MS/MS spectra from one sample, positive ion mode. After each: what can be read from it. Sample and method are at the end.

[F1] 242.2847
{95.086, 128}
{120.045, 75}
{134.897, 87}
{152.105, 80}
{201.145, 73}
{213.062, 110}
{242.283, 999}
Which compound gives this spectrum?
Ion formula probably C16H36N+. tR 5.9 min.

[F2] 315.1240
{99.083, 145}
{105.033, 563} = C7H5O+
{106.035, 125}
{143.080, 133}
{149.059, 999} = C9H9O2+
{149.143, 224}
{163.027, 146}
{164.193, 152}
{194.023, 128}
{268.264, 679}
Which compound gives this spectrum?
[M+H]+ of C18H18O5; a weak lead is Diethylene glycol dibenzoate, O=C(OCCOCCOC(=O)c1ccccc1)c1ccccc1 or something close to it. Estimated probability 0.65. tR 5.7 min.
Structure candidates for C18H18O5 [M+H]+, most likely first: Diethylene glycol dibenzoate, O=C(OCCOCCOC(=O)c1ccccc1)c1ccccc1, p=43%; not listed, p=57%

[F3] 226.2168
{102.093, 120}
{143.107, 76}
{144.139, 999} = C8H18NO+ (C6H10 lost)
{145.140, 284}
{173.094, 114}
{226.220, 134}
What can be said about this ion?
C14H28NO+; most likely C14H27NO as [M+H]+. No structure assigned. Estimated probability 0.84. tR 5.8 min.
Structure candidates for C14H27NO [M+H]+, most likely first: N-(cyclopentylmethyl)octanamide, CCCCCCCC(=O)NCC1CCCC1, p=14%; N-cyclohexyloctanamide, CCCCCCCC(=O)NC1CCCCC1, p=8%; not listed, p=78%

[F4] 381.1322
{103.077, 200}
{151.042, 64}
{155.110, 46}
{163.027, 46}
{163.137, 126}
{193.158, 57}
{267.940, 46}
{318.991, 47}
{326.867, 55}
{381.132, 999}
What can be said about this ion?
Ion formula probably C20H22NaO6+. This scan alone may not settle the call. tR 5.7 min.

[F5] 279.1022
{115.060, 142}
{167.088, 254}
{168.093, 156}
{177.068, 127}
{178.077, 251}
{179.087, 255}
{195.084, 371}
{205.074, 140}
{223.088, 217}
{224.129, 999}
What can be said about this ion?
Ion formula probably C18H15O3+. This scan alone may not settle the call. Some main peaks are unassigned, so the spectrum may be mixed. tR 6.0 min.

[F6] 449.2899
{100.111, 225} = C6H14N+ (piece *NC1CCCCC1)
{106.064, 999} = C7H8N+
{132.043, 337}
{149.077, 207}
{225.100, 256} = C14H13N2O+
{242.130, 237}
{268.105, 345}
{324.210, 935}
{350.188, 808} = C21H24N3O2+ (piece *C(=O)Nc1ccc(Cc2ccc(NC(=O)NC3CCCCC3)cc2)cc1)
{353.245, 631} = C24H33O2+ (C3H4N4 lost)
What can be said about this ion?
Likely O=C(Nc1ccc(Cc2ccc(NC(=O)NC3CCCCC3)cc2)cc1)NC1CCCCC1 (C27H36N4O2, [M+H]+). Estimated probability 0.71. tR 5.8 min.
Structure candidates for C27H36N4O2 [M+H]+, most likely first: O=C(Nc1ccc(Cc2ccc(NC(=O)NC3CCCCC3)cc2)cc1)NC1CCCCC1, p=71%; not listed, p=29%

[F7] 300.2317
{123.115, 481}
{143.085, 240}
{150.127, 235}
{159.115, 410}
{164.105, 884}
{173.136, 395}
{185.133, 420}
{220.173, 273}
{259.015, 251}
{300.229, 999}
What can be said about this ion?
Ion formula probably C20H30NO+. Some main peaks are unassigned, so the spectrum may be mixed. tR 6.0 min.

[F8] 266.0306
{148.023, 115}
{162.037, 97} = C9H8NS+
{166.986, 305}
{167.995, 458}
{168.996, 47}
{179.990, 57}
{181.003, 83}
{182.009, 131} = C8H8NS2+ (C4H4O2 lost)
{224.019, 999} = C10H10NOS2+ (C2H2O lost)
{225.022, 71}
Which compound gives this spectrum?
Likely 3-(1,3-Benzothiazol-2-ylthio)pentane-2,4-dione, CC(=O)C(Sc1nc2ccccc2s1)C(C)=O (C12H11NO2S2, [M+H]+). Estimated probability 0.74. tR 5.6 min.
Structure candidates for C12H11NO2S2 [M+H]+, most likely first: 3-(1,3-Benzothiazol-2-ylthio)pentane-2,4-dione, CC(=O)C(Sc1nc2ccccc2s1)C(C)=O, p=74%; not listed, p=26%

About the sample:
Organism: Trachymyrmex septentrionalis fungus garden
MS platform: maXis
Study design: Fungus gardens of the ant Trachymyrmex septentrionalis were extracted and profiled by LC-MS/MS for metabolomics. Samples are numbered fungus garden extracts with no explicit treatment groups, alongside methanol blanks and standard mixes.
Material: fungus garden
Extract: DCM:MeOH 2:1
Method: C18 UHPLC, maXis Q-TOF ESI
Study: 20180213 NSF FGA metadata MassIVE
Keywords: Fungus-growing Ants, Trachymyrmex septentrionalis
MassIVE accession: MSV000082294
